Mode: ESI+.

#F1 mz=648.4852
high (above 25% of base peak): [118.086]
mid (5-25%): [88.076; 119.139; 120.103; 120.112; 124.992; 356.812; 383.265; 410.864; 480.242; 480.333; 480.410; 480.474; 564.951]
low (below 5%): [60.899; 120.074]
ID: Small ions: 120.112 C4H14N3O+, 120.103 C5H14NO2+, 118.086 C5H12NO2+, 88.076 C4H10NO+. No confident formula. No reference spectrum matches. It comes off at 84.4 min.

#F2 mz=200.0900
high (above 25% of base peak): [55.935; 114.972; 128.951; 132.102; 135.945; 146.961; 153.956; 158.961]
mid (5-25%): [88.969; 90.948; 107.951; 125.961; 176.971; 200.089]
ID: Reads as inorganic or metal-containing ion. It comes off at 89.0 min.

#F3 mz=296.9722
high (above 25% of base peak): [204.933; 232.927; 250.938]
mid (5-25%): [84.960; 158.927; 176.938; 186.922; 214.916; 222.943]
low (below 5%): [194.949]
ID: Reads as inorganic or metal-containing ion. It comes off at 88.4 min.

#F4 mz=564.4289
high (above 25% of base peak): [120.995 [C3H5O3S+]]
mid (5-25%): [57.071 [C4H9+]; 71.086 [C5H11+]; 75.077; 85.102 [C6H13+]; 102.985 [C3H3O2S+]; 104.027; 193.017 [C6H9O5S+]; 283.248 [C18H35S+]; 293.302; 365.732; 366.973; 500.689]
low (below 5%): [79.876]
ID: Best ion formula, uncertain: C30H62NO6S+. It comes off at 84.6 min.
Structure candidates for C30H58O6S [M+NH4]+, most likely first: Propanoic acid, 3,3'-sulfonylbis-, didodecyl ester, CCCCCCCCCCCCOC(=O)CCS(=O)(=O)CCC(=O)OCCCCCCCCCCCC 0.11; CCCCCCCCCCC(C)OC(=O)CCS(=O)(=O)CCC(=O)OC(C)CCCCCCCCCC (in silico) 0.09; not listed 0.80

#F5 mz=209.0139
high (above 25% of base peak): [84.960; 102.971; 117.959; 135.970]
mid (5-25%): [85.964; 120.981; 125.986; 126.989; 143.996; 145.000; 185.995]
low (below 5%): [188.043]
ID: Reads as inorganic or metal-containing ion. It comes off at 88.2 min.

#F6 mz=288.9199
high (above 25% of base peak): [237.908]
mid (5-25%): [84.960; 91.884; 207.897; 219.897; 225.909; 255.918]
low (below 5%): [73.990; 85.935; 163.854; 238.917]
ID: Reads as inorganic or metal-containing ion. It comes off at 89.4 min.

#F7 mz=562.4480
high (above 25% of base peak): [105.001 [C3H5O2S+]]
mid (5-25%): [57.071 [C4H9+]; 71.086 [C5H11+]; 73.029 [C3H5O2+]; 85.102 [C6H13+]; 97.102 [C7H13+]; 123.011 [C3H7O3S+]]
low (below 5%): [69.071 [C5H9+]; 500.705]
ID: Likely formula C31H60O5S ([M+NH4]+, ion C31H64NO5S+). It comes off at 84.4 min.

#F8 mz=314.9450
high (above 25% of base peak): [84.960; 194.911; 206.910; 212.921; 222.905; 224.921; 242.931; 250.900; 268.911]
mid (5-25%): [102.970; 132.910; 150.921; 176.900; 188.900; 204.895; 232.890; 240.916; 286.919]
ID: Reads as inorganic or metal-containing ion. It comes off at 88.2 min.

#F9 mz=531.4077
high (above 25% of base peak): [57.071 [C4H9+]; 71.086 [C5H11+]; 105.001 [C3H5O2S+]]
mid (5-25%): [73.029 [C3H5O2+]; 77.006 [C2H5OS+]; 85.102 [C6H13+]; 97.101 [C7H13+]; 123.011 [C3H7O3S+]]
low (below 5%): [69.071 [C5H9+]]
ID: Likely CCCCCCCCCCCCOC(=O)CCSCCC(=O)OCCCCCCC(O)CCCCC or a close isomer (C30H58O5S, [M+H]+). Class: Carboxylic acids and derivatives. It comes off at 84.5 min.
Structure candidates for C30H58O5S [M+H]+, most likely first: Didodecyl 3,3'-sulphinylbispropionate, CCCCCCCCCCCCOC(=O)CC[S+]([O-])CCC(=O)OCCCCCCCCCCCC 0.30; CCCCCCCCCCCCOC(=O)CCSCCC(=O)OCCCCCCC(O)CCCCC 0.05; CCCCCCCCCCCCOC(=O)CCSCC(O)C(=O)OCCCCCCCCCCCC 0.04; CC(C)CCCCCCCCCOC(=O)CC[S+]([O-])CCC(=O)OCCCCCCCCCC(C)C (in silico) 0.03; CCCCCCCCCCCCOC(=O)CCSCCC(=O)OCCCCCCCCCCCCO (in silico) 0.03; not listed 0.55

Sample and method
Organism or sample type: Streptomyces coelicolor
MS platform: Diones UltiMate 3000
Preparation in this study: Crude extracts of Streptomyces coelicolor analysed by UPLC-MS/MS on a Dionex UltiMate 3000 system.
Project: Streptomyces data August 2019
Tags: Streptomyces
